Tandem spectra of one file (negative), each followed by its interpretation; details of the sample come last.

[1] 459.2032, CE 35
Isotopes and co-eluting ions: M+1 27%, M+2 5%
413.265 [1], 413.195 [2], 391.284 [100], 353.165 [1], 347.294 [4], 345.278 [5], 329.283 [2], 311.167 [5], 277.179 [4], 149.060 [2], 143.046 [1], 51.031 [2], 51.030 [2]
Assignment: Tentative composition C25H31O8-. This scan alone may not settle the call. Much of the strong signal is not assigned to this ion. Observed at 10.1 min.

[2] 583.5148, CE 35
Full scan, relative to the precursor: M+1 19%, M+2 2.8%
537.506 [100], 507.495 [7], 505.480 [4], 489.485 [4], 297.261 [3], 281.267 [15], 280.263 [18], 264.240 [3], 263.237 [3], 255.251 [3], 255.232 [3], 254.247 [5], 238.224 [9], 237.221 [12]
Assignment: Composition C35H68NO5-; not identified further. What was isolated is the M+1 isotope of that ion. Observed at 10.1 min.

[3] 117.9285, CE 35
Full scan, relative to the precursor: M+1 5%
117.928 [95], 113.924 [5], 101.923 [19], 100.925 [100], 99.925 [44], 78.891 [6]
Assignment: Reads as inorganic or metal-containing ion. This scan alone may not settle the call. Observed at 10.1 min.

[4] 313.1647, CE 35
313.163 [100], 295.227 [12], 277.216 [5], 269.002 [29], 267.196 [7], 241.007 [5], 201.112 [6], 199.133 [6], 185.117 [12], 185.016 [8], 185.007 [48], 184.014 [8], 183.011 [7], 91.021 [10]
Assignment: Tentative composition C17H27O3S-. What was isolated is the M+2 isotope of that ion. The spectrum may be mixed. Observed at 10.1 min.

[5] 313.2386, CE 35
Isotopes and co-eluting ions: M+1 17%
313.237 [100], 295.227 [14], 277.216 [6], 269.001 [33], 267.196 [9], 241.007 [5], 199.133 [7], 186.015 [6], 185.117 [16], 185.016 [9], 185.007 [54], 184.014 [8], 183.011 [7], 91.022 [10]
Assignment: Composition C18H33O4-; not identified further. Observed at 10.2 min.

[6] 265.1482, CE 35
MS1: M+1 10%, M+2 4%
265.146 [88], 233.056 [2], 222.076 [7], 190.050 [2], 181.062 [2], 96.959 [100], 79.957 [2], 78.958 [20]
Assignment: [M-H]- of C12H26O4S; probably Dodecyl sulfate, CCCCCCCCCCCCOS(=O)(=O)O or a near isomer. Likely class: Organic sulfuric acids and derivatives. Observed at 10.2 min.
Possible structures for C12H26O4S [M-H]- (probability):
Dodecyl sulfate, CCCCCCCCCCCCOS(=O)(=O)O (81%)
not listed (19%)
Peaks:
m/z 96.959 HO4S- (C12H24 lost)
m/z 265.146 C12H25O4S- (precursor)

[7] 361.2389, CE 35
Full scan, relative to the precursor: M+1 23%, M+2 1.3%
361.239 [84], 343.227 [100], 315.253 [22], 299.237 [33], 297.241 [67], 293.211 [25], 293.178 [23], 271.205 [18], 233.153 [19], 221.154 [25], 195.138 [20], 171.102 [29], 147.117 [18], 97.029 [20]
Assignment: Unassigned. Observed at 10.2 min.

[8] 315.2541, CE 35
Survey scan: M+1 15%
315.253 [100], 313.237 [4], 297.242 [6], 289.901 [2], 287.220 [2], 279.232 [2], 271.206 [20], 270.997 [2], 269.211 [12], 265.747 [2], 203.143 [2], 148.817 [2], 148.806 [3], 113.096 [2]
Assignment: Composition C18H35O4-; not identified further. Possibly formed in the source. Observed at 10.2 min.

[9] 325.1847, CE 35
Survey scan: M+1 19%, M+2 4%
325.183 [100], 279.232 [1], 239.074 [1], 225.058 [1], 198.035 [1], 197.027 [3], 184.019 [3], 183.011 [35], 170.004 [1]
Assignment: [M-H]- of C18H30O3S; a weak lead is 4-dodecan-6-ylbenzenesulfonic acid, CCCCCCC(CCCCC)c1ccc(S(=O)(=O)O)cc1 or something close to it. Likely class: Benzene and substituted derivatives. Observed at 10.2 min.
Possible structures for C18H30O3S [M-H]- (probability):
4-dodecan-3-ylbenzenesulfonic acid, CCCCCCCCCC(CC)c1ccc(S(=O)(=O)O)cc1 (30%)
4-dodecan-2-ylbenzenesulfonic acid, CCCCCCCCCCC(C)c1ccc(S(=O)(=O)O)cc1 (9%)
4-dodecan-6-ylbenzenesulfonic acid, CCCCCCC(CCCCC)c1ccc(S(=O)(=O)O)cc1 (3%)
4-(4,6,8-trimethylnonan-3-yl)benzenesulfonic acid, CCC(c1ccc(S(=O)(=O)O)cc1)C(C)CC(C)CC(C)C (3%)
not listed (55%)
Peaks:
m/z 183.011 C8H7O3S- (C10H22 lost)
m/z 197.027 C9H9O3S- (C9H20 lost)
m/z 325.183 C18H29O3S- (precursor)

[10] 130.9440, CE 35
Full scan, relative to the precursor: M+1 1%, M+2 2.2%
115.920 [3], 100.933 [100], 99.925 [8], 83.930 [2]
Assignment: Reads as inorganic or metal-containing ion. Observed at 10.2 min.

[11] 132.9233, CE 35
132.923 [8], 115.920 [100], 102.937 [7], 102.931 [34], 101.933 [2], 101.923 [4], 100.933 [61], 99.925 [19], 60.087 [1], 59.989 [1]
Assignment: Reads as inorganic or metal-containing ion. Observed at 10.2 min.

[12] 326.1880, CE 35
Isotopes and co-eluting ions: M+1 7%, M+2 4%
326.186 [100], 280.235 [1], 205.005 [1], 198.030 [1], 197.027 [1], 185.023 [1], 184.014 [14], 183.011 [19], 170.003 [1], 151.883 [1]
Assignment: C18H29O3S-; most likely C18H30O3S as [M-H]-. No structure assigned. Likely class: Benzene and substituted derivatives. What was isolated is the M+1 isotope of that ion. Observed at 10.2 min.

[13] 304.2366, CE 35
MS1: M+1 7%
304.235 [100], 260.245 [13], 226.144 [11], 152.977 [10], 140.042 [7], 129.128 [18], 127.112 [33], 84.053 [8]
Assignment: A weak lead: FA 20:4, C20H32O2, [M-H]-. What was isolated is the M+1 isotope of that ion. Observed at 10.2 min.

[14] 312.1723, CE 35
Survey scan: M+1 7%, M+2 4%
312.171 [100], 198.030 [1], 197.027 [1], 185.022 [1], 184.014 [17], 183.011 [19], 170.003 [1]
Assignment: C17H27O3S-; most likely C17H28O3S as [M-H]-. No structure assigned. Likely class: Benzene and substituted derivatives. What was isolated is the M+1 isotope of that ion. Observed at 10.2 min.

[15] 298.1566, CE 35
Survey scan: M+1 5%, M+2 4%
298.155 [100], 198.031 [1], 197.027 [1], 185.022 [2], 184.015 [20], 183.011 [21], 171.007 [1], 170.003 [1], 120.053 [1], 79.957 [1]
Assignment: C16H25O3S-; most likely C16H26O3S as [M-H]-. No structure assigned. Likely class: Benzene and substituted derivatives. What was isolated is the M+1 isotope of that ion. Observed at 10.2 min.

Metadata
Organism: Homo sapiens
Instrument: Thermo Fusion Tribrid Orbitrap
Preparation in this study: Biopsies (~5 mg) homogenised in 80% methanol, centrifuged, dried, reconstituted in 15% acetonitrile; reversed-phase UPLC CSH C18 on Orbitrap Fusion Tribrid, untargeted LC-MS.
Treatment: before FMT-AID
Material: colon biopsy
Clinical group: ulcerative colitis
Sample metadata: chromatography: Reversed phase; ACQUITY UPLC CSH C18 (100 x 1 mm, 1.7 um); sample source: Biopsy
Project: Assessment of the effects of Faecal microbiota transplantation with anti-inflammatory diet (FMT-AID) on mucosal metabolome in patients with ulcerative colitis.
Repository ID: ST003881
